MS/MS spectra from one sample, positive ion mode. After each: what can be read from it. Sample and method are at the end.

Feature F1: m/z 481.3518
(481.3518,100) C28H49O6+ precursor; (125.0961,64) C8H13O+; (97.1015,59) C7H13+; (189.1119,52) C9H17O4+; (83.0860,28) C6H11+;
(227.1274,24) C12H19O4+; (81.0704,23) C6H9+; (55.0550,20) C4H7+; (67.0549,20) C5H7+; (95.0859,19) C7H11+;
(69.0705,19) C5H9+; (107.0858,18) C8H11+; (121.1013,17) C9H13+; (109.1014,12) C8H13+
What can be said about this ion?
Best ion formula, uncertain: C28H49O6+. Elutes at 9.6 min.

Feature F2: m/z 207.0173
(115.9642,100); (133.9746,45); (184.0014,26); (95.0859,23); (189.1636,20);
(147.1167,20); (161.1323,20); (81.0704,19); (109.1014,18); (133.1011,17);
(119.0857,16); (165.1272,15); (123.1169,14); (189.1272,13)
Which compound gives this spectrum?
Not annotated. Elutes at 9.6 min.

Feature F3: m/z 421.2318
(421.2318,100) C18H39NaO7P+ precursor; (321.1432,22); (146.9816,21) C2H5NaO4P+; (221.0544,6) C6H15NaO5P+; (109.1014,6) C8H13+;
(95.0859,6) C7H11+; (107.0857,4) C8H11+; (203.0440,4) C6H13NaO4P+; (97.1015,3) C7H13+; (121.1012,3) C9H13+;
(69.0704,3) C5H9+; (147.1166,3) C11H15+; (81.0703,3) C6H9+; (123.1168,3) C9H15+
Annotation?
Best ion formula, uncertain: C18H39NaO7P+. Another ion of the same compound would help confirm this. Elutes at 9.9 min.

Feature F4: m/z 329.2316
(283.1899,100) C16H27O4+ loss of C2H6O; (265.1793,42) C16H25O3+ loss of C2H8O2; (209.1897,34) C14H25O+ loss of C4H8O4; (111.0442,22) C6H7O2+; (237.1845,19) C15H25O2+ loss of C3H8O3;
(95.0859,18) C7H11+; (81.0704,13) C6H9+; (121.1013,13) C9H13+; (135.1167,10) C10H15+ loss of C8H18O5; (109.1014,10) C8H13+;
(107.0858,10) C8H11+; (83.0860,8) C6H11+; (93.0703,8) C7H9+; (247.1690,7) C16H23O2+ loss of C2H10O3
What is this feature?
Ion C18H33O5+, likely [M+H]+ of C18H32O5; structure open. Elutes at 9.8 min.

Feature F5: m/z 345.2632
(277.2159,100) C18H29O2+ loss of CH8O3; (113.0963,96) C7H13O+; (95.0859,93) C7H11+; (309.2419,70); (121.1013,69) C9H13+;
(85.1017,66) C6H13+; (81.0704,58) C6H9+; (139.1116,54) C9H15O+; (295.2264,50) C18H31O3+ loss of CH6O2; (69.0705,43) C5H9+;
(93.0703,40) C7H9+; (147.1167,38) C11H15+ loss of C8H22O5; (109.1015,36) C8H13+; (107.0858,34) C8H11+
What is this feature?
A weak lead: FA 18:1;O3 methyl ester, C19H36O5, [M+H]+. Elutes at 9.3 min.

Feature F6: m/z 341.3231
(69.0705,100) C5H9+; (97.1015,82) C7H13+; (83.0860,80) C6H11+; (111.1171,78) C8H15+; (57.0706,77) C4H9+;
(71.0861,72) C5H11+; (85.1016,45) C6H13+; (125.1325,34) C9H17+; (55.0550,24) C4H7+; (81.0704,10) C6H9+;
(63.0270,10) C2H7S+; (95.0860,8) C7H11+; (139.1476,8) C10H19+; (67.0549,6) C5H7+
Which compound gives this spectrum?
Best ion formula, uncertain: C22H45S+. Elutes at 9.5 min.
Structure candidates, most likely first: 1-ethylsulfanyl-3,7,11,15-tetramethylhexadec-2-ene, CCSCC=C(C)CCCC(C)CCCC(C)CCCC(C)C as [M+H]+, p=0.11; CC(=CC[S+](C)C)CCCC(C)CCCC(C)CCCC(C)C as [M]+, p=0.07; something else, p=0.82

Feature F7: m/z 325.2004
(209.1169,100) C12H17O3+ loss of C6H12O2; (237.1118,94) C13H17O4+ loss of C5H12O; (293.1747,43) C17H25O4+ loss of CH4O; (265.1797,38) C16H25O3+ loss of C2H4O2; (293.2107,34);
(95.0859,32) C7H11+; (275.2003,31); (325.1992,31) C18H29O5+ precursor; (109.1014,30) C8H13+; (81.0704,29) C6H9+;
(269.1382,27) C14H21O5+ loss of C4H8; (121.1013,22) C9H13+; (57.0706,20) C4H9+; (71.0861,19) C5H11+
Best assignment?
Ion C18H29O5+, likely [M+H]+ of C18H28O5; structure open. Elutes at 9.4 min.

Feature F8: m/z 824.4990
(482.3837,100) C28H52NO5+; (170.1174,83) C9H16NO2+; (313.2733,48); (244.1541,22) C12H22NO4+; (125.0961,9) C8H13O+;
(135.0804,9) C9H11O+; (107.0858,8) C8H11+; (153.0909,8) C9H13O2+; (142.1226,6) C8H16NO+; (97.1015,5) C7H13+;
(189.1118,5) C9H17O4+; (83.0860,4) C6H11+; (152.1070,4); (227.1271,3)
Which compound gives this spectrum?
Ion C40H74NO16+, likely [M+H]+ of C40H73NO16; structure open. Elutes at 9.8 min.

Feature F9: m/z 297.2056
(283.1899,100) C16H27O4+ loss of CH2; (195.1742,89) C13H23O+ loss of C4H6O3; (265.1794,83) C16H25O3+ loss of CH4O; (95.0859,49) C7H11+; (109.1014,42) C8H13+ loss of C9H16O4;
(121.1013,40) C9H13+ loss of C8H16O4; (81.0704,38) C6H9+; (123.1169,32) C9H15+ loss of C8H14O4; (237.1845,32) C15H25O2+ loss of C2H4O2; (247.1689,31) C16H23O2+ loss of CH6O2;
(135.1168,30) C10H15+ loss of C7H14O4; (297.2053,29) C17H29O4+ precursor; (107.0858,28) C8H11+ loss of C9H18O4; (69.0705,26) C5H9+
Best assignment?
Best ion formula, uncertain: C17H29O4+. Elutes at 9.7 min.

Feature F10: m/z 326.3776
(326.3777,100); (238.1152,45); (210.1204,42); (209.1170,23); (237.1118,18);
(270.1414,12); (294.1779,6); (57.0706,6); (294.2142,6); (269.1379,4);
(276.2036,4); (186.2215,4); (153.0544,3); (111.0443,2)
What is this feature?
Best ion formula, uncertain: C22H48N+. Some main peaks are unassigned, so the spectrum may be mixed. Elutes at 9.3 min.

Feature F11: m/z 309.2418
(277.2159,100) C18H29O2+ loss of CH4O; (309.2420,72) C19H33O3+ precursor; (81.0704,42) C6H9+; (95.0859,41) C7H11+; (109.1014,31) C8H13+;
(277.1797,27); (69.0705,27) C5H9+; (67.0549,25) C5H7+; (93.0703,25) C7H9+; (121.1013,24) C9H13+ loss of C10H20O3;
(137.0596,24) C8H9O2+ loss of C11H24O; (83.0860,24) C6H11+; (135.1167,24) C10H15+ loss of C9H18O3; (107.0858,23) C8H11+
Which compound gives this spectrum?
A weak lead: FA 18:3;O methyl ester, C19H32O3, [M+H]+. Elutes at 10.1 min.

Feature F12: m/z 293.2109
(149.0232,100); (293.2101,71) C18H29O3+ precursor; (275.2002,48) C18H27O2+ loss of H2O; (95.0859,39) C7H11+ loss of C11H18O3; (81.0704,39) C6H9+;
(109.1014,34) C8H13+ loss of C10H16O3; (71.0861,33) C5H11+; (123.1169,30) C9H15+ loss of C9H14O3; (67.0549,23) C5H7+; (57.0706,22) C4H9+;
(107.0858,22) C8H11+ loss of C10H18O3; (121.1013,21) C9H13+ loss of C9H16O3; (149.0960,19) C10H13O+ loss of C8H16O2; (135.1168,16) C10H15+ loss of C8H14O3
Identity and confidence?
Ion formula C18H29O3+; adduct and structure open. Possibly formed in the source. Elutes at 9.7 min.

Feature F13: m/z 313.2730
(313.2731,100) C19H37O3+ precursor; (57.0706,41) C4H9+; (263.2001,36); (95.0859,34) C7H11+; (71.0861,33) C5H11+;
(249.1481,31); (109.1014,24) C8H13+; (81.0704,23) C6H9+; (85.1016,22) C6H13+; (281.2107,22);
(83.0860,17) C6H11+; (69.0705,17) C5H9+; (67.0548,14) C5H7+; (57.0342,13) C3H5O+
What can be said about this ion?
Likely the lipid MG 16:0 (C19H38O4, [M+H-H2O]+). Elutes at 9.8 min.

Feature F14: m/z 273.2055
(145.1011,100) C11H13+ loss of C4H16O4; (121.1013,92) C9H13+ loss of C6H16O4; (159.1167,90) C12H15+ loss of C3H14O4; (255.1742,83); (273.2056,83) C15H29O4+ precursor;
(95.0860,79) C7H11+ loss of C8H18O4; (119.0857,74) C9H11+ loss of C6H18O4; (81.0704,73) C6H9+ loss of C9H20O4; (245.1896,73); (171.1166,69) C13H15+ loss of C2H14O4;
(131.0856,69) C10H11+ loss of C5H18O4; (177.1636,69) C13H21+ loss of C2H8O4; (107.0858,67) C8H11+ loss of C7H18O4; (213.1636,65)
Annotation?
Ion C15H29O4+, likely [M+H]+ of C15H28O4; structure open. Elutes at 9.5 min.

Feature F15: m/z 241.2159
(191.1792,100) C14H23+ loss of CH6O2; (69.0705,81) C5H9+ loss of C10H20O2; (209.1897,63) C14H25O+ loss of CH4O; (135.1167,59); (95.0859,54) C7H11+ loss of C8H18O2;
(121.1012,49) C9H13+ loss of C6H16O2; (83.0860,49) C6H11+ loss of C9H18O2; (97.1015,48) C7H13+ loss of C8H16O2; (109.1014,44) C8H13+ loss of C7H16O2; (81.0704,35) C6H9+ loss of C9H20O2;
(107.0858,32) C8H11+ loss of C7H18O2; (149.1323,32); (57.0706,32) C4H9+ loss of C11H20O2; (111.1170,29) C8H15+ loss of C7H14O2
Identity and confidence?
Ion C15H29O2+, likely [M+H]+ of C15H28O2; structure open. Elutes at 9.7 min.

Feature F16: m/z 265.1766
(265.1775,100) C14H26NaO3+ precursor; (233.1534,26); (81.0704,18) C6H9+ loss of C8H17NaO3; (95.0859,17) C7H11+ loss of C7H15NaO3; (109.1014,13) C8H13+ loss of C6H13NaO3;
(139.0752,12) C8H11O2+ loss of C6H15NaO; (67.0549,11) C5H7+ loss of C9H19NaO3; (153.0909,10) C9H13O2+ loss of C5H13NaO; (121.1013,9) C9H13+ loss of C5H13NaO3; (107.0858,8) C8H11+ loss of C6H15NaO3;
(205.1586,8) C14H21O+ loss of H5NaO2; (93.0703,7) C7H9+ loss of C7H17NaO3; (247.1690,7); (135.1167,7) C10H15+ loss of C4H11NaO3
What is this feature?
Best ion formula, uncertain: C14H26NaO3+. A better scan would help confirm this. Elutes at 9.5 min.

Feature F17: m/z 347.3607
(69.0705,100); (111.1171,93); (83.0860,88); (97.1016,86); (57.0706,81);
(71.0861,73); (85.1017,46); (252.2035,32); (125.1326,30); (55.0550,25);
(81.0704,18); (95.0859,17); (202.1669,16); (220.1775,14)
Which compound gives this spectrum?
By mass alone: 125.1326 C9H17+, 111.1171 C8H15+, 97.1016 C7H13+, 95.0859 C7H11+, 85.1017 C6H13+, 83.0860 C6H11+, 81.0704 C6H9+. Elutes at 9.5 min.

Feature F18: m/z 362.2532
(189.1119,100) C9H17O4+ loss of C9H19NO2; (203.1275,65) C10H19O4+ loss of C8H17NO2; (111.0806,57) C7H11O+; (143.0701,46) C7H11O3+; (175.0963,39) C8H15O4+ loss of C10H21NO2;
(83.0860,37) C6H11+; (125.0961,32) C8H13O+; (129.0910,28) C7H13O2+; (69.0705,25) C5H9+; (157.0858,24) C8H13O3+;
(143.1065,24) C8H15O2+; (331.2108,22); (139.1116,19) C9H15O+; (97.1016,18) C7H13+
Which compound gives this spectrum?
Ion C18H36NO6+, likely [M+NH4]+ of C18H32O6; structure open. Elutes at 9.6 min.

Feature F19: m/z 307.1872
(307.1876,100) C16H28NaO4+ precursor; (275.2002,23); (71.0861,13) C5H11+; (99.0807,13) C6H11O+; (177.1272,11) C12H17O+ loss of C4H11NaO3;
(95.0859,9) C7H11+; (151.1116,8) C10H15O+ loss of C6H13NaO3; (107.0858,8) C8H11+; (149.0959,8) C10H13O+ loss of C6H15NaO3; (97.0652,8) C6H9O+;
(81.0704,8) C6H9+; (121.1012,7) C9H13+ loss of C7H15NaO4; (163.1115,7) C11H15O+ loss of C5H13NaO3; (93.0702,7) C7H9+
Best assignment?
Best ion formula, uncertain: C16H28NaO4+. Another ion of the same compound would help confirm this. Elutes at 9.3 min.

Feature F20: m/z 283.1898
(283.1900,100) C16H27O4+ precursor; (109.1014,85) C8H13+ loss of C8H14O4; (209.1534,77) C13H21O2+ loss of C3H6O2; (71.0862,64) C5H11+; (95.0859,59) C7H11+ loss of C9H16O4;
(163.1479,57) C12H19+ loss of C4H8O4; (181.1585,54) C12H21O+ loss of C4H6O3; (123.1169,54) C9H15+ loss of C7H12O4; (165.1636,52) C12H21+ loss of C4H6O4; (251.1637,47) C15H23O3+ loss of CH4O;
(269.1743,45) C15H25O4+ loss of CH2; (205.1585,45) C14H21O+ loss of C2H6O3; (233.1534,41) C15H21O2+ loss of CH6O2; (121.1013,39) C9H13+ loss of C7H14O4
Annotation?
Ion C16H27O4+, likely [M+H]+ of C16H26O4; structure open. Elutes at 9.4 min.

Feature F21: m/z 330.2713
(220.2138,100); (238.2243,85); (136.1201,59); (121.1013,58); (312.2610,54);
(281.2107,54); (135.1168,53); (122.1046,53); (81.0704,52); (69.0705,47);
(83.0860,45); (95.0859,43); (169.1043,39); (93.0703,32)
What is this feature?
Ion formula C19H37O4+; adduct and structure open. What was isolated is the M+1 isotope of that ion. Elutes at 9.7 min.

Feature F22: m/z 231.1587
(135.1168,100) C10H15+ loss of C2H8O4; (153.1272,84) C10H17O+ loss of C2H6O3; (231.1588,77) C12H23O4+ precursor; (69.0705,31) C5H9+ loss of C7H14O4; (163.1115,26) C11H15O+ loss of CH8O3;
(97.0651,19) C6H9O+ loss of C6H14O3; (107.0858,14) C8H11+ loss of C4H12O4; (93.0703,14) C7H9+ loss of C5H14O4; (81.0704,13) C6H9+ loss of C6H14O4; (95.0859,11) C7H11+ loss of C5H12O4;
(121.1013,11) C9H13+ loss of C3H10O4; (145.1010,9) C11H13+ loss of CH10O4; (67.0549,8) C5H7+ loss of C7H16O4; (181.1220,8) C11H17O2+ loss of CH6O2
What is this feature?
Tentatively 11-methoxy-11-oxoundecanoic acid, COC(=O)CCCCCCCCCC(=O)O or a related isomer (C12H22O4, [M+H]+). Elutes at 9.3 min.
Structure candidates for C12H22O4 [M+H]+, most likely first: 11-methoxy-11-oxoundecanoic acid, COC(=O)CCCCCCCCCC(=O)O, p=0.11; Dodecanedioic acid, O=C(O)CCCCCCCCCCC(=O)O, p=0.11; something else, p=0.78

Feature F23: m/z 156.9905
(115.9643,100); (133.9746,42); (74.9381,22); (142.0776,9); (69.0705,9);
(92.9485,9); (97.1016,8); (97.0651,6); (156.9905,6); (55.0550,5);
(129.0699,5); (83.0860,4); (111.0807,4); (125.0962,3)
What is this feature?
Likely inorganic or metal-containing ion. Elutes at 9.2 min.

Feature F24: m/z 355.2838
(95.0859,100) C7H11+; (263.2367,92) C18H31O+ loss of C3H8O3; (81.0704,91) C6H9+; (245.2261,85) C18H29+ loss of C3H10O4; (109.1014,66) C8H13+;
(121.1013,55) C9H13+; (337.2732,45); (69.0705,43) C5H9+; (123.1169,43) C9H15+; (83.0860,42) C6H11+;
(135.1167,40) C10H15+; (67.0549,39) C5H7+; (133.1011,38) C10H13+; (91.0578,38)
What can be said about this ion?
Ion C21H39O4+, likely [M+H]+ of C21H38O4; structure open. Elutes at 9.9 min.

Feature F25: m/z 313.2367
(263.2001,100) C17H27O2+ loss of CH6O2; (91.0546,73) C7H7+; (149.0232,30); (57.0706,18) C4H9+; (95.0859,18) C7H11+;
(235.2053,16) C16H27O+ loss of C2H6O3; (81.0704,15) C6H9+; (83.0860,13) C6H11+; (69.0705,13) C5H9+; (133.1011,12) C10H13+ loss of C8H20O4;
(71.0861,12) C5H11+; (97.1016,10) C7H13+; (109.1014,10) C8H13+; (245.1896,9) C17H25O+ loss of CH8O3
What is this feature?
A weak lead: FA 17:2;O2 methyl ester, C18H32O4, [M+H]+. Elutes at 9.9 min.

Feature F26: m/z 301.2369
(269.1532,100); (95.0859,64) C7H11+; (81.0704,52) C6H9+; (109.1014,42) C8H13+ loss of C9H20O4; (251.2002,40) C16H27O2+ loss of CH6O2;
(121.1013,39) C9H13+ loss of C8H20O4; (123.1168,38) C9H15+ loss of C8H18O4; (241.1583,34); (135.1168,30) C10H15+ loss of C7H18O4; (67.0549,30) C5H7+;
(199.1479,27) C15H19+ loss of C2H14O4; (133.1011,26) C10H13+ loss of C7H20O4; (93.0703,25) C7H9+; (69.0705,25) C5H9+
Annotation?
Ion C17H33O4+, likely [M+H]+ of C17H32O4; structure open. Elutes at 10.0 min.

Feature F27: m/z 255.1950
(177.1636,100) C13H21+ loss of C2H6O3; (95.0859,98) C7H11+ loss of C8H16O3; (121.1013,95) C9H13+ loss of C6H14O3; (81.0704,70) C6H9+ loss of C9H18O3; (69.0705,66) C5H9+ loss of C10H18O3;
(97.1015,59) C7H13+ loss of C8H14O3; (107.0858,53) C8H11+ loss of C7H16O3; (83.0860,52) C6H11+ loss of C9H16O3; (135.1167,46) C10H15+ loss of C5H12O3; (109.1014,40) C8H13+ loss of C7H14O3;
(195.1742,39) C13H23O+ loss of C2H4O2; (67.0549,34) C5H7+ loss of C10H20O3; (93.0703,34) C7H9+ loss of C8H18O3; (97.0651,30) C6H9O+ loss of C9H18O2
Identity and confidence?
Tentatively 14-methoxy-14-oxotetradecanoic acid, COC(=O)CCCCCCCCCCCCC(=O)O or a related isomer (C15H28O4, [M+H-H2O]+). Elutes at 9.4 min.
Structure candidates for C15H28O4 [M+H-H2O]+, most likely first: 14-methoxy-14-oxotetradecanoic acid, COC(=O)CCCCCCCCCCCCC(=O)O, p=0.37; something else, p=0.63

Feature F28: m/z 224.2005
(224.2006,100) C14H26NO+ precursor; (138.1276,62) C9H16N+ loss of C5H10O; (200.9722,12); (121.1013,11) C9H13+ loss of C5H13NO; (155.9745,10);
(86.0969,9) C5H12N+ loss of C9H14O; (177.9562,7); (156.9824,5); (93.0703,2); (95.0860,2);
(174.9930,2); (137.9640,2); (69.0705,1); (159.9455,1)
What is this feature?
Ion C14H26NO+, likely [M+H]+ of C14H25NO; structure open. Elutes at 9.5 min.

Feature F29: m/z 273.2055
(259.1900,100) C14H27O4+ loss of CH2; (163.1479,73) C12H19+ loss of C3H10O4; (181.1584,44) C12H21O+ loss of C3H8O3; (173.1323,33) C13H17+ loss of C2H12O4; (81.0704,25) C6H9+ loss of C9H20O4;
(95.0859,21) C7H11+ loss of C8H18O4; (107.0858,21) C8H11+ loss of C7H18O4; (83.0860,20) C6H11+ loss of C9H18O4; (97.1015,16) C7H13+ loss of C8H16O4; (121.1013,15) C9H13+ loss of C6H16O4;
(191.1427,11) C13H19O+ loss of C2H10O3; (213.1846,11) C13H25O2+ loss of C2H4O2; (97.0651,11) C6H9O+ loss of C9H20O3; (69.0705,9) C5H9+
Annotation?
Ion C15H29O4+, likely [M+H]+ of C15H28O4; structure open. Elutes at 10.0 min.
Structure candidates for C15H28O4 [M+H]+, most likely first: Dimethyl brassylate, COC(=O)CCCCCCCCCCCC(=O)OC, p=0.15; something else, p=0.85

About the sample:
Source given for the study: environmental samples
Study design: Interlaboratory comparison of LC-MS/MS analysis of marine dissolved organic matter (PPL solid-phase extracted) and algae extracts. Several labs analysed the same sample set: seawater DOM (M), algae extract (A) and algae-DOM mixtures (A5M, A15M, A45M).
Sample: method: laboratory 9; extract: PPL solid-phase extraction; material: algae extract 45% in marine DOM
Dataset: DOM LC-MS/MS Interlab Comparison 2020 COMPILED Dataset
